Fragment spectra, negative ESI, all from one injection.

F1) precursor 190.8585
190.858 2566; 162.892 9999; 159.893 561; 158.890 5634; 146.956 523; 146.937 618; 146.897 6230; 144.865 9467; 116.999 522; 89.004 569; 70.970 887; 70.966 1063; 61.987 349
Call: Reads as inorganic or metal-containing ion. The spectrum may be mixed. Retention 1704 s. Collision energy 21.5.

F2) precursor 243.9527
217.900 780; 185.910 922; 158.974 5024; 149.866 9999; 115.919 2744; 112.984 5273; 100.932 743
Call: Reads as inorganic or metal-containing ion. The spectrum may be mixed. Retention 1704 s. Collision energy 21.5.

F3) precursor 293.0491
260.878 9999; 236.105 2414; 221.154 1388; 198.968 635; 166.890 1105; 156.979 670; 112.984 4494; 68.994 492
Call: Reads as inorganic or metal-containing ion. The spectrum may be mixed. Retention 1704 s. Collision energy 21.5.

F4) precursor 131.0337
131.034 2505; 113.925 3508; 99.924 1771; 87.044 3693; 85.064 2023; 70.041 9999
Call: Losses from the precursor: CO2 to 87.044. The spectrum may be mixed. Retention 1705 s. Collision energy 21.5.

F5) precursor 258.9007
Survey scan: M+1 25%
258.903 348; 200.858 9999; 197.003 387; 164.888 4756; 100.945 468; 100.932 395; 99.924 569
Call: Reads as inorganic or metal-containing ion. A better scan would help confirm this. Retention 1705 s. Collision energy 21.5.

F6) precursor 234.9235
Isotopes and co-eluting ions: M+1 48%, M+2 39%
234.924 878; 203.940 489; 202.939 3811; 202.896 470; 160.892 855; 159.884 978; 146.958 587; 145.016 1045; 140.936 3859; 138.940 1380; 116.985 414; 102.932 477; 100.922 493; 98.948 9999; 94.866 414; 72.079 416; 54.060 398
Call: Reads as inorganic or metal-containing ion. Retention 1705 s. Collision energy 21.5.

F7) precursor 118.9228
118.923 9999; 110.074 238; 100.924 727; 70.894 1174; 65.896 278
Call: Reads as inorganic or metal-containing ion. The spectrum may be mixed. Retention 1705 s. Collision energy 21.5.

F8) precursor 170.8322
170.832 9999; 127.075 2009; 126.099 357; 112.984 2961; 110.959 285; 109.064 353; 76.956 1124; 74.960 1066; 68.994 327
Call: Reads as inorganic or metal-containing ion. The spectrum may be mixed. Retention 1705 s. Collision energy 21.5.

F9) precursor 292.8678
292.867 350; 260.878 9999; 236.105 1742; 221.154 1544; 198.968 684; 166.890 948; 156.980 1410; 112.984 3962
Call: Reads as inorganic or metal-containing ion. The spectrum may be mixed. Retention 1706 s. Collision energy 21.5.

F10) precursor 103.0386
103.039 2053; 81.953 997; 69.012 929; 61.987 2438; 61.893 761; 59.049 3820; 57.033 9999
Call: Losses from the precursor: CO2 to 59.049, CH2O2 to 57.033. Retention 1706 s. Collision energy 21.5.

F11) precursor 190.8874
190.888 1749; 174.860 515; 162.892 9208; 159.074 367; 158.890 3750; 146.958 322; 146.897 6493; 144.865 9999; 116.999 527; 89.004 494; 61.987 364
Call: Reads as inorganic or metal-containing ion. The spectrum may be mixed. Retention 1706 s. Collision energy 21.5.

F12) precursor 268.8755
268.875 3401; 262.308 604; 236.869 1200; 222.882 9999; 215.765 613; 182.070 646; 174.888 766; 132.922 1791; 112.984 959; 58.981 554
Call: Reads as inorganic or metal-containing ion. Retention 1706 s. Collision energy 21.5.

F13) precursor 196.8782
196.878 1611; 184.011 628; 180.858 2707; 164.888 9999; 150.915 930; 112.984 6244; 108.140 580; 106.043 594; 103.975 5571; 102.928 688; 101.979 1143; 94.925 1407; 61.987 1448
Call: Reads as inorganic or metal-containing ion. Retention 1706 s. Collision energy 21.5.

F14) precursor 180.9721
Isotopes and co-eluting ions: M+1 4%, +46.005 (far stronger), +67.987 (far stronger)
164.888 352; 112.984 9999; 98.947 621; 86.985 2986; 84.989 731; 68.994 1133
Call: Reads as inorganic or metal-containing ion. Retention 1707 s. Collision energy 21.5.

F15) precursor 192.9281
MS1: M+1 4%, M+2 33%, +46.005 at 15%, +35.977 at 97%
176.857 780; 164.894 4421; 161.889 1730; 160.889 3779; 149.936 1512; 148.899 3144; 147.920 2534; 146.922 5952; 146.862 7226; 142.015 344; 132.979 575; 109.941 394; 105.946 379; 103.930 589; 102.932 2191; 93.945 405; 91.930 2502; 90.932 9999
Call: Reads as inorganic or metal-containing ion. Retention 1707 s. Collision energy 21.5.

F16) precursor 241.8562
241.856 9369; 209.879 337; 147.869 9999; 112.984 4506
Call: Reads as inorganic or metal-containing ion. A better scan would help confirm this. Retention 1707 s. Collision energy 21.5.

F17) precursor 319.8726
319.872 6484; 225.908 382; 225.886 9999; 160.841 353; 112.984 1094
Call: Reads as inorganic or metal-containing ion. Retention 1707 s. Collision energy 21.5.

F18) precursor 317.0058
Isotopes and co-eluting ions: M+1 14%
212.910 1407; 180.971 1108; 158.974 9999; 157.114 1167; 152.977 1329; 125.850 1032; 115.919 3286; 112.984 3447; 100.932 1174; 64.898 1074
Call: Reads as inorganic or metal-containing ion. Retention 1707 s. Collision energy 21.5.

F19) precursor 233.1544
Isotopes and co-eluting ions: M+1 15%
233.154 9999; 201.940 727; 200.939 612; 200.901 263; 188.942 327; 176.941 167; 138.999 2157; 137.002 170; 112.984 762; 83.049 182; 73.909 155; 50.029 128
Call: Best ion formula, uncertain: C15H21O2-. Another ion of the same compound would help confirm this. Retention 1708 s. Collision energy 21.5.

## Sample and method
Organism or sample type: Solanum lycopersicum
Acquired on: Thermo Q Exactive Plus Orbitrap
Study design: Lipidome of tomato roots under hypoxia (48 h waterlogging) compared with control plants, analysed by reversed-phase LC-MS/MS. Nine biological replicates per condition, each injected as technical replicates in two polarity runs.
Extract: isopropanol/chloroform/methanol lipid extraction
Material: roots
Treatment: control (no waterlogging)
Method: C30 reversed phase, negative mode
Strain: Moneymaker
Data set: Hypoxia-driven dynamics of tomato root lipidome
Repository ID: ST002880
